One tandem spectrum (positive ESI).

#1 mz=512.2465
large [10-100%]: [70.0656 [C4H8N+],72.0812 [C4H10N+],74.0606 [C3H8NO+],84.0446 [C4H6NO+],84.0811 [C5H10N+],86.0967 [C5H12N+],110.0715 [C5H8N3+],120.0810 [C8H10N+],129.1025 [C6H13N2O+],183.1494 [C10H19N2O+],251.1500,266.1249 [C11H16N5O3+],512.2484 [C24H35N5NaO6+ (precursor)]]
small [0-10%]: [101.0710 [C4H9N2O+],102.0552 [C4H8NO2+],136.0762 [C8H10NO+],173.1291 [C8H17N2O2+],248.1142]
Ion formula probably C24H35N5NaO6+. Another ion of the same compound would help confirm this. Retention time: 171 s.

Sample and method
Sample origin: Mus musculus
Instrument: Q Exactive
Preparation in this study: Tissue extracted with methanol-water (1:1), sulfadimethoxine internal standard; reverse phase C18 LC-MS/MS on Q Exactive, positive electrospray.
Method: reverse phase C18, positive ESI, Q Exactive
Extract: methanol-water (1:1)
Title: ABX 3D Mouse Plates 1-16
Keywords: 3DMouse
Repository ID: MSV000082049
